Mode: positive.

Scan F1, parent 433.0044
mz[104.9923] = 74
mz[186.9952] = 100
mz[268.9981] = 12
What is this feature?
Reads as salt cluster ion (C10H15O10Na6+). Estimated probability 0.87. Retention time: 198 s.

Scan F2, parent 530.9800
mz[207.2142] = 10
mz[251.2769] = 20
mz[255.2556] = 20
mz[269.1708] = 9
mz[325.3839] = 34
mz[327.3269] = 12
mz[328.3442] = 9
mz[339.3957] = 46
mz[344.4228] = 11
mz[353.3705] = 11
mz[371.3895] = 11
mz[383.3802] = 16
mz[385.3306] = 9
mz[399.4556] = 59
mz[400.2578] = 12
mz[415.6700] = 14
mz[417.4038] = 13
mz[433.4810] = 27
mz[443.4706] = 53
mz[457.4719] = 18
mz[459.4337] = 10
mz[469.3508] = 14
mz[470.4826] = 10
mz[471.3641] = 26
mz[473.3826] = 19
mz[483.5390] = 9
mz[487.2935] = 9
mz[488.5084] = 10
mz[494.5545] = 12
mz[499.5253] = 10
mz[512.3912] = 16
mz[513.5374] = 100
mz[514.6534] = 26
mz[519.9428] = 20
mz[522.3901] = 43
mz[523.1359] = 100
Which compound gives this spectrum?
Likely inorganic or metal-containing ion. A better scan would help confirm this. Estimated probability 0.68. Retention time: 202 s.

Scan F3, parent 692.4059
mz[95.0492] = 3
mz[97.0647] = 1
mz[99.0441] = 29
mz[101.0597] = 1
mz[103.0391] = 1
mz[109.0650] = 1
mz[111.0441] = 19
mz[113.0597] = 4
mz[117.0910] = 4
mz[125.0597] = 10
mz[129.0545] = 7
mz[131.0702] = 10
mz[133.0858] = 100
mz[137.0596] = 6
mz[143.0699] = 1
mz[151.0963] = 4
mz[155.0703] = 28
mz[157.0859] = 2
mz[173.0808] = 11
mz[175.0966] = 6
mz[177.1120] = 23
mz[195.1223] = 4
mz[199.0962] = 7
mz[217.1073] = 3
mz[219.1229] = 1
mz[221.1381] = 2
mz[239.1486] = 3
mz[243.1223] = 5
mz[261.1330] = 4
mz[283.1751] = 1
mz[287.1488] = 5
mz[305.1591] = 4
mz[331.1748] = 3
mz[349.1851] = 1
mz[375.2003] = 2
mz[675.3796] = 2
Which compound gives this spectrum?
Tentative composition C30H62NO16+. Estimated probability 0.52. Retention time: 191 s.
Peak assignments: 287.1488: C14H23O6+ | 261.1330: C12H21O6+ | 243.1223: C12H19O5+ | 199.0962: C10H15O4+ | 195.1223: C8H19O5+ | 177.1120: C8H17O4+ | 175.0966: C8H15O4+ | 173.0808: C8H13O4+ | 155.0703: C8H11O3+ | 137.0596: C8H9O2+ | 133.0858: C6H13O3+ | 131.0702: C6H11O3+ | 129.0545: C6H9O3+ | 125.0597: C7H9O2+ | 117.0910: C6H13O2+ | 113.0597: C6H9O2+ | 111.0441: C6H7O2+ | 99.0441: C5H7O2+

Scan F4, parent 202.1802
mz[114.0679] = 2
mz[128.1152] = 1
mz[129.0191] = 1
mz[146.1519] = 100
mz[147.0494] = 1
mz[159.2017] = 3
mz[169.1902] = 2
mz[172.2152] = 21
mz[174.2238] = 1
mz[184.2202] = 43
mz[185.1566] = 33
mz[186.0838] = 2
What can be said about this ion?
Tentative composition C11H24NO2+. Much of the strong signal is not assigned to this ion. Retention time: 224 s.

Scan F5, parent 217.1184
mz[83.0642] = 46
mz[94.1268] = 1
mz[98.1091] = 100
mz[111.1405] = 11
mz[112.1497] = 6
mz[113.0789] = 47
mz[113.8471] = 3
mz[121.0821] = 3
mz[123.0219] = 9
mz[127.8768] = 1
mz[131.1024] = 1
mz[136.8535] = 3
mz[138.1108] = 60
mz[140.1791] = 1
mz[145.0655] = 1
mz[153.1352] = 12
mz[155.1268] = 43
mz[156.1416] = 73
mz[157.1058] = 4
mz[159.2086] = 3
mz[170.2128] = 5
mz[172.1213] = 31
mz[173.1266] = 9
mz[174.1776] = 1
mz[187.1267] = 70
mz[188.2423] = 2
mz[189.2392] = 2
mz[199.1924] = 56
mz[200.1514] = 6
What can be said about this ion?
Tentative composition C9H17N2O4+. Much of the strong signal is not assigned to this ion. Retention time: 208 s.

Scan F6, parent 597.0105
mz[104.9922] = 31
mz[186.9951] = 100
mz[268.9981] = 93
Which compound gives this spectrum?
Reads as salt cluster ion (C14H21O14Na8+). Estimated probability 0.94. Retention time: 198 s.

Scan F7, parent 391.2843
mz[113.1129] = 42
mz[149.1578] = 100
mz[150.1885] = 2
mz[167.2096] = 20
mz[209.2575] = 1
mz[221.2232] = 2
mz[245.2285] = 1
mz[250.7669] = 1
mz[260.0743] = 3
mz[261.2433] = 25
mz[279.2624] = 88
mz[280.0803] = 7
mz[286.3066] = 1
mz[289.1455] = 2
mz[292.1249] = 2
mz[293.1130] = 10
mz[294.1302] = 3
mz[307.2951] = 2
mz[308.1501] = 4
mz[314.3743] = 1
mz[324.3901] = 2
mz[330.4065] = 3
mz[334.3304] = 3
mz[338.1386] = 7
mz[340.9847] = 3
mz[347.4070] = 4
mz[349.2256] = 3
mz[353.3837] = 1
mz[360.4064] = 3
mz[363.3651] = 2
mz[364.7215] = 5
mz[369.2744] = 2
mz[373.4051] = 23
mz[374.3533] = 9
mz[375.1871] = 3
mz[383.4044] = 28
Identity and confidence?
Ion formula C24H39O4+; adduct and structure open. A better scan would help confirm this. Much of the strong signal is not assigned to this ion. Retention time: 223 s.

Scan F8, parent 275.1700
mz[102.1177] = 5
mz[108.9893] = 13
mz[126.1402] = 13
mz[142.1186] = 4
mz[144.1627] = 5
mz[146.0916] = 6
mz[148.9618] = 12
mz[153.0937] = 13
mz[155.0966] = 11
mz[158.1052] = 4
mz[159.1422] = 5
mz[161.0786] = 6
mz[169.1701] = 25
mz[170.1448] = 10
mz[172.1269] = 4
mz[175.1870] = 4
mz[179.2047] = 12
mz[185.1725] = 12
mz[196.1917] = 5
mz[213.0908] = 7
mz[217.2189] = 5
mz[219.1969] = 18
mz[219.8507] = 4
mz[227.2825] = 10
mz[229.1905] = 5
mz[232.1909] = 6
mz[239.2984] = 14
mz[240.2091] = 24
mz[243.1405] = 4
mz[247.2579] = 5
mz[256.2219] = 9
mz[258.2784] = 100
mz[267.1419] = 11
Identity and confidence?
Low-mass fragments fit 146.0916 C5H12N3O2+. Retention time: 211 s.

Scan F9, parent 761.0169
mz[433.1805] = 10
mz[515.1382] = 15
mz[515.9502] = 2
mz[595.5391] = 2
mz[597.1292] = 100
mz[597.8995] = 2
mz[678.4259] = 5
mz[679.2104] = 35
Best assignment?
Reads as salt cluster ion (C18H27O18Na10+). A better scan would help confirm this. Estimated probability 0.84. Retention time: 199 s.

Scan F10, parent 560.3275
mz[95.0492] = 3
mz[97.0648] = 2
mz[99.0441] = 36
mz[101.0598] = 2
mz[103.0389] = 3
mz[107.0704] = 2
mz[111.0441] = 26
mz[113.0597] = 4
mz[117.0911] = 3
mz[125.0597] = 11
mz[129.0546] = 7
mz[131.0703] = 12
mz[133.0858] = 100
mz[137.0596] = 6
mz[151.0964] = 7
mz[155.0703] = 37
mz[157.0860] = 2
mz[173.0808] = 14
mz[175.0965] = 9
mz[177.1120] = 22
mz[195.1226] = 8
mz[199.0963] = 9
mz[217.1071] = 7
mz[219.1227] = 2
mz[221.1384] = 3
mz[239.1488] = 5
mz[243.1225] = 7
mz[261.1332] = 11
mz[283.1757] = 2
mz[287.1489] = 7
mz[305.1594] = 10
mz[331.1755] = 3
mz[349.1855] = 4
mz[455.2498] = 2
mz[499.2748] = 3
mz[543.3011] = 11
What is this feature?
Likely formula C24H46O13 ([M+NH4]+, ion C24H50NO13+). Estimated probability 0.81. Retention time: 192 s.
Peak assignments: 543.3011: C24H47O13+ (loss of NH3) | 305.1594: C14H25O7+ | 287.1489: C14H23O6+ | 261.1332: C12H21O6+ | 243.1225: C12H19O5+ | 239.1488: C10H23O6+ | 217.1071: C10H17O5+ | 199.0963: C10H15O4+ | 195.1226: C8H19O5+ | 177.1120: C8H17O4+ | 175.0965: C8H15O4+ | 173.0808: C8H13O4+ | 155.0703: C8H11O3+ | 151.0964: C6H15O4+ | 137.0596: C8H9O2+ | 133.0858: C6H13O3+ | 131.0703: C6H11O3+ | 129.0546: C6H9O3+ | 125.0597: C7H9O2+ | 113.0597: C6H9O2+ | 111.0441: C6H7O2+ | 99.0441: C5H7O2+

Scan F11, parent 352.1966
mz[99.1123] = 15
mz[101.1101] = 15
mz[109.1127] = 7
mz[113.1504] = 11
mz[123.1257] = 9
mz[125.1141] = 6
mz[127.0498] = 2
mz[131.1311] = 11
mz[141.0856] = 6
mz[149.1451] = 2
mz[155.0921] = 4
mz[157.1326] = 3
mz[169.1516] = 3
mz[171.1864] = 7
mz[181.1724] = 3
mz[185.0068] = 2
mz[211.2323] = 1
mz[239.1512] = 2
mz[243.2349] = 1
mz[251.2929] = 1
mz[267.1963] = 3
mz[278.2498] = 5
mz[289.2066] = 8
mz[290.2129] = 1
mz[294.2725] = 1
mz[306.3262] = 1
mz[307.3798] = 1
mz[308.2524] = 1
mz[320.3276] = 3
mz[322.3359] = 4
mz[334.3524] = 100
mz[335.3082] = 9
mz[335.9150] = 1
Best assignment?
Ion formula C15H30NO8+; adduct and structure open. A better scan would help confirm this. Much of the strong signal is not assigned to this ion. Retention time: 194 s.

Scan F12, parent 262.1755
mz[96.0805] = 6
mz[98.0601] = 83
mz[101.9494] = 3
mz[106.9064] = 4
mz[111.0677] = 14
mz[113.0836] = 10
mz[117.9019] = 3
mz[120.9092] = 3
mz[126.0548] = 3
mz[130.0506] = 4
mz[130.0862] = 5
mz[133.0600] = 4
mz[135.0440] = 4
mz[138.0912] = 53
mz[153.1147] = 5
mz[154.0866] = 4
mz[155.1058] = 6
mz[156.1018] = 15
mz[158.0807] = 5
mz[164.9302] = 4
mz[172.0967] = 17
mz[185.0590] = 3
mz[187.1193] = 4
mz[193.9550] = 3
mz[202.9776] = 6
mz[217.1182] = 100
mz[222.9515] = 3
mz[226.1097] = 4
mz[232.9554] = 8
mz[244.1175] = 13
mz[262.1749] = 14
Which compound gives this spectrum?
Formula candidates: C11H24N3O4+ (82% of fragment height). Neutral losses: C2H7N to 217.1182. Low-mass fragments fit 96.0805 C6H10N+. Retention time: 213 s.

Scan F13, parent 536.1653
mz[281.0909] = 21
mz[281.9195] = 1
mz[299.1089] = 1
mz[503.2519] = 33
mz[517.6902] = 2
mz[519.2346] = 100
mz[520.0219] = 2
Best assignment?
Likely siloxane background ion. A better scan would help confirm this. Estimated probability 0.93. Retention time: 217 s.

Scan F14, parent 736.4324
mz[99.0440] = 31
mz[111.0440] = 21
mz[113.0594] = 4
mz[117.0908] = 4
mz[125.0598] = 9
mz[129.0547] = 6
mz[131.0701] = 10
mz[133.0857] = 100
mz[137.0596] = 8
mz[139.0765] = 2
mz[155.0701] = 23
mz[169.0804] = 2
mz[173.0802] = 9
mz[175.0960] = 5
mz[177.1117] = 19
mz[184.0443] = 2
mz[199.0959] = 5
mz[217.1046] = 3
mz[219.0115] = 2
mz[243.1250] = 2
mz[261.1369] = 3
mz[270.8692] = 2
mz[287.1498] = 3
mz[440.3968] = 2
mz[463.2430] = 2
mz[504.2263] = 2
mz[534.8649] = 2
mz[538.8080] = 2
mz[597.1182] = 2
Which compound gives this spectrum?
Tentative composition C32H66NO17+. Estimated probability 0.57. Retention time: 195 s.
Peak assignments: 199.0959: C10H15O4+ | 177.1117: C8H17O4+ | 175.0960: C8H15O4+ | 173.0802: C8H13O4+ | 155.0701: C8H11O3+ | 137.0596: C8H9O2+ | 133.0857: C6H13O3+ | 131.0701: C6H11O3+ | 129.0547: C6H9O3+ | 125.0598: C7H9O2+ | 117.0908: C6H13O2+ | 111.0440: C6H7O2+ | 99.0440: C5H7O2+

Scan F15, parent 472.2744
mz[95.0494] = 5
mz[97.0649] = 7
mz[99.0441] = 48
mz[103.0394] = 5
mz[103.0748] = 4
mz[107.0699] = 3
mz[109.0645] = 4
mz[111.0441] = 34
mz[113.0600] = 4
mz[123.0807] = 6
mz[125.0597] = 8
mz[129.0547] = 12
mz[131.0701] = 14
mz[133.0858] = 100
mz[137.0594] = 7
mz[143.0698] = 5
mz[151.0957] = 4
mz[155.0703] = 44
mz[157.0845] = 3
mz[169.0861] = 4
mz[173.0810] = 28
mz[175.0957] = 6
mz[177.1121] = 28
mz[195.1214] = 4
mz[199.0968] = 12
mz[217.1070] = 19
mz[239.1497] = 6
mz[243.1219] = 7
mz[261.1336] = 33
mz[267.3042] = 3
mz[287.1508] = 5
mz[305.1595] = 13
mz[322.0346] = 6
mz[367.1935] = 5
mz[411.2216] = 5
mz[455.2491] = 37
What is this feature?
Likely formula C20H38O11 ([M+NH4]+, ion C20H42NO11+). Estimated probability 0.80. Retention time: 189 s.
Peak assignments: 455.2491: C20H39O11+ (loss of NH3) | 411.2216: C18H35O10+ (loss of C2H7NO) | 243.1219: C12H19O5+ | 239.1497: C10H23O6+ | 217.1070: C10H17O5+ | 199.0968: C10H15O4+ | 177.1121: C8H17O4+ | 175.0957: C8H15O4+ | 173.0810: C8H13O4+ | 155.0703: C8H11O3+ | 143.0698: C7H11O3+ | 137.0594: C8H9O2+ | 133.0858: C6H13O3+ | 131.0701: C6H11O3+ | 129.0547: C6H9O3+ | 125.0597: C7H9O2+ | 123.0807: C8H11O+ | 113.0600: C6H9O2+ | 111.0441: C6H7O2+ | 109.0645: C7H9O+ | 103.0748: C5H11O2+ | 103.0394: C4H7O3+ | 99.0441: C5H7O2+ | 97.0649: C6H9O+ | 95.0494: C6H7O+

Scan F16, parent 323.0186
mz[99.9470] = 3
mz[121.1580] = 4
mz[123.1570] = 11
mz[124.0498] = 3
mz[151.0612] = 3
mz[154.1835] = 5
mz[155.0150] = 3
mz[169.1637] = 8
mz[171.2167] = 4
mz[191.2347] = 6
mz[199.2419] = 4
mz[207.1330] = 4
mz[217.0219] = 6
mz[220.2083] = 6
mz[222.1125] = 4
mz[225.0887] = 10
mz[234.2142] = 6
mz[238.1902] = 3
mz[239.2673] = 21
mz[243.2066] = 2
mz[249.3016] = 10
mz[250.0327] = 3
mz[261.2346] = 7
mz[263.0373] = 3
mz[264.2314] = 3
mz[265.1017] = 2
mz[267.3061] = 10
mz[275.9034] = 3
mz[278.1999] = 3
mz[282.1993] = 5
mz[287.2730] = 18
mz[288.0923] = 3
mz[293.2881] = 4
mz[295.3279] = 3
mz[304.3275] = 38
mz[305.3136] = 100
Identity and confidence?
Tentative composition C9H13N2O7P2+. Much of the strong signal is not assigned to this ion. Retention time: 216 s.

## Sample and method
Species: Homo sapiens
Instrument: LTQ Orbitrap Velos
Treatment: mock infection
Method: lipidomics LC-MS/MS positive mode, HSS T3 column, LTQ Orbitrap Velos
Time: 48 h
Material: primary human airway epithelial cells
Data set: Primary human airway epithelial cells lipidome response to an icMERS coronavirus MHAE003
